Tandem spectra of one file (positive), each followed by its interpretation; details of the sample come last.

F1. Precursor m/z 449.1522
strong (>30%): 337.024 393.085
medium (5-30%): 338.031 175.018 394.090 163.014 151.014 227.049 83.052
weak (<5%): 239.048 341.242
Tentative composition C22H26ClN2O6+. This scan alone may not settle the call. Eluted at 4.5 min.
Peak formulas, by exact mass: 393.085: C18H18ClN2O6+; 337.024: C14H10ClN2O6+

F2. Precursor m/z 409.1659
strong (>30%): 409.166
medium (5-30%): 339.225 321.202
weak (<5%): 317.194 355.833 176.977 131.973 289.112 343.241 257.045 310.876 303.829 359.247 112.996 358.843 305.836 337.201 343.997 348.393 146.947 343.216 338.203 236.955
Tentative composition C22H26NaO6+. This scan alone may not settle the call. Eluted at 4.8 min.

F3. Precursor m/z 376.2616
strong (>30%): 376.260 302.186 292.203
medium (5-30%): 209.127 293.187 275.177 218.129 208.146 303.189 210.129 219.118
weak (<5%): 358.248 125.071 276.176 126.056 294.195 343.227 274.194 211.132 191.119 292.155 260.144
[M+H]+ of C21H33N3O3; a weak lead is CC(C)(C)C(=O)Nc1cc(NC(=O)C(C)(C)C)cc(NC(=O)C(C)(C)C)c1 or something close to it. Likely class: Benzene and substituted derivatives. Eluted at 5.3 min.
Peak formulas, by exact mass: 376.260: precursor; 358.248: C21H32N3O2+; 302.186: C17H24N3O2+; 294.195: C19H24N3+; 276.176: C20H22N+; 275.177: C16H23N2O2+; 274.194: C16H24N3O+; 218.129: C12H16N3O+; 209.127: C11H17N2O2+; 126.056: C6H8NO2+; 125.071: C6H9N2O+
Candidates for C21H33N3O3 [M+H]+, with the chance of each: CC(C)(C)C(=O)Nc1cc(NC(=O)C(C)(C)C)cc(NC(=O)C(C)(C)C)c1 41%; none of these 59%

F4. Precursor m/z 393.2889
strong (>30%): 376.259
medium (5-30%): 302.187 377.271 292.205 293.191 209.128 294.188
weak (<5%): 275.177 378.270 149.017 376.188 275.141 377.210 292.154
[M+NH4]+ of C21H33N3O3; a weak lead is CC(C)(C)C(=O)Nc1cc(NC(=O)C(C)(C)C)cc(NC(=O)C(C)(C)C)c1 or something close to it. Likely class: Benzene and substituted derivatives. Eluted at 5.3 min.
Peak formulas, by exact mass: 376.259: C21H34N3O3+; 275.177: C16H23N2O2+; 209.128: C11H17N2O2+
Candidates for C21H33N3O3 [M+NH4]+, with the chance of each: CC(C)(C)C(=O)Nc1cc(NC(=O)C(C)(C)C)cc(NC(=O)C(C)(C)C)c1 37%; N-[3,5-bis(2-methylbutanoylamino)phenyl]-2-methylbutanamide, CCC(C)C(=O)Nc1cc(NC(=O)C(C)CC)cc(NC(=O)C(C)CC)c1 5%; none of these 58%

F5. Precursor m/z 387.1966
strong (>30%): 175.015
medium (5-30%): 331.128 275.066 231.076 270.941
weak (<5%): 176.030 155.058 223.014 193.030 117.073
Tentative composition C21H27N2O5+. Eluted at 5.5 min.
Peak formulas, by exact mass: 331.128: C17H19N2O5+; 275.066: C13H11N2O5+; 231.076: C12H11N2O3+

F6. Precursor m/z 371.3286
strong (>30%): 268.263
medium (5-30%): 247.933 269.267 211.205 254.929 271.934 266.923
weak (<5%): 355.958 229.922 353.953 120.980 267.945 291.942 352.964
Composition C21H43N2O3+; not identified further. This scan alone may not settle the call. Eluted at 5.7 min.
Peak formulas, by exact mass: 268.263: C17H34NO+; 211.205: C14H27O+

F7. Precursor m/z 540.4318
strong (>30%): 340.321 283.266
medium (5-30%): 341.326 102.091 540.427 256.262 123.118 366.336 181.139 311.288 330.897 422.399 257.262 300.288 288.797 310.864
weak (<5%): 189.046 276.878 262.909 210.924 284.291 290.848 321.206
C31H58NO6+; most likely C31H57NO6 as [M+H]+. No structure assigned. Likely class: Fatty Acyls. Eluted at 9.3 min.
Peak formulas, by exact mass: 540.427: precursor; 422.399: C27H52NO2+; 366.336: C23H44NO2+; 340.321: C21H42NO2+; 300.288: C18H38NO2+; 283.266: C18H35O2+; 256.262: C16H34NO+; 123.118: C9H15+; 102.091: C5H12NO+
Candidates for C31H57NO6 [M+H]+, with the chance of each: CCCCCCCCCCCCCCCC(=O)OCCN1C(C)(C)CC(OC(=O)CCC(=O)O)CC1(C)C (in silico) 23%; none of these 77%

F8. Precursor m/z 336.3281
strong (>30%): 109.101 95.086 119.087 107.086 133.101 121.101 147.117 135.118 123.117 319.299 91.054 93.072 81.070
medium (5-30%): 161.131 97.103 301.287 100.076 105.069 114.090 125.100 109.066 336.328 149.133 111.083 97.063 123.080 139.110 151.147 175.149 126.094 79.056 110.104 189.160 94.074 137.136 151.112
Tentative composition C22H42NO+. Eluted at 9.4 min.
Peak formulas, by exact mass: 336.328: precursor; 319.299: C22H39O+; 301.287: C22H37+; 175.149: C13H19+; 161.131: C12H17+; 151.147: C11H19+; 151.112: C10H15O+; 149.133: C11H17+; 147.117: C11H15+; 139.110: C9H15O+; 135.118: C10H15+; 133.101: C10H13+; 123.117: C9H15+; 123.080: C8H11O+; 121.101: C9H13+; 119.087: C9H11+; 114.090: C6H12NO+; 109.101: C8H13+; 109.066: C7H9O+; 107.086: C8H11+; 105.069: C8H9+; 100.076: C5H10NO+; 97.103: C7H13+; 97.063: C6H9O+; 95.086: C7H11+; 91.054: C7H7+; 81.070: C6H9+

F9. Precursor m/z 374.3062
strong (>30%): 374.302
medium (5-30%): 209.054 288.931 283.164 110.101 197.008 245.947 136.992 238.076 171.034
Composition C22H41NNaO2+; not identified further. This ion alone may not settle the call. Eluted at 9.9 min.

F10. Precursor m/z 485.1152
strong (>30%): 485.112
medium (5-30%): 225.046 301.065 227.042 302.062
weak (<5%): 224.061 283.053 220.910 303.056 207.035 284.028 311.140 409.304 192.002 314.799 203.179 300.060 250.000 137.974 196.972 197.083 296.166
Tentative composition C23H21F3N2NaO3S+. This ion alone may not settle the call. Eluted at 10.0 min.

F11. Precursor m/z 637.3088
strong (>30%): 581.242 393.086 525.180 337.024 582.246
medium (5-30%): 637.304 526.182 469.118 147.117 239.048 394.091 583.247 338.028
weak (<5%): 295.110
Tentative composition C33H51O8P2+. Eluted at 11.4 min.
Peak formulas, by exact mass: 637.304: precursor; 581.242: C29H43O8P2+; 525.180: C25H35O8P2+; 469.118: C21H27O8P2+; 393.086: C15H23O8P2+; 147.117: C11H15+
Candidates for C33H50O8P2 [M+H]+, with the chance of each: CC(C)(C)c1ccc(OP2(=O)OCC3(CO2)COP(=O)(Oc2ccc(C(C)(C)C)cc2C(C)(C)C)OC3)c(C(C)(C)C)c1 47%; none of these 53%

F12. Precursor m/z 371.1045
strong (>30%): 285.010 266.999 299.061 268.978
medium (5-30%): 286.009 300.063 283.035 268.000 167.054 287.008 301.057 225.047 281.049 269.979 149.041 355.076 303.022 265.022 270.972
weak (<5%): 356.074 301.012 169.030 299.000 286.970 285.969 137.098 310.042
Likely siloxane background ion. Eluted at 11.8 min.

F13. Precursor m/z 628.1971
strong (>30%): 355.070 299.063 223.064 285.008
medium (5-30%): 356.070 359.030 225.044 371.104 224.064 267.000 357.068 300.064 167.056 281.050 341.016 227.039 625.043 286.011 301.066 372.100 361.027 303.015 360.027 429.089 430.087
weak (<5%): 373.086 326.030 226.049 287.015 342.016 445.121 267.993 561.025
Likely siloxane background ion. Eluted at 13.2 min.

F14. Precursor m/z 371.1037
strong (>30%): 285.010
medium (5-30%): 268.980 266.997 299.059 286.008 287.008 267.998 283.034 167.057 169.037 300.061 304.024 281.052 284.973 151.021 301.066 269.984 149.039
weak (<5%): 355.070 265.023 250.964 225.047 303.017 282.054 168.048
Likely siloxane background ion. Eluted at 13.2 min.

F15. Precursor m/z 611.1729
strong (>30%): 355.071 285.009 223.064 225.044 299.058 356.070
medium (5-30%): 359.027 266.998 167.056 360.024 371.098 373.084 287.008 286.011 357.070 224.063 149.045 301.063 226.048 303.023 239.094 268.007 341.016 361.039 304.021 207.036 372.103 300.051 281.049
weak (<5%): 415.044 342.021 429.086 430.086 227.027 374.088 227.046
Likely siloxane background ion. Eluted at 13.3 min.

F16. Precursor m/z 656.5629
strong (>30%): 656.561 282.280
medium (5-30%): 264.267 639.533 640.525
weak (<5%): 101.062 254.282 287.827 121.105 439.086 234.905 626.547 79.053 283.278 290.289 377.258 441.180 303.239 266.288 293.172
Tentative composition C42H74NO4+. This scan alone may not settle the call. Eluted at 13.9 min.
Peak formulas, by exact mass: 656.561: precursor; 640.525: C41H70NO4+; 639.533: C42H71O4+; 626.547: C41H72NO3+; 293.172: C17H25O4+; 282.280: C18H36NO+; 264.267: C18H34N+; 254.282: C17H36N+; 79.053: C6H7+

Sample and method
Mass spectrometer: maXis
Run type: blank
Data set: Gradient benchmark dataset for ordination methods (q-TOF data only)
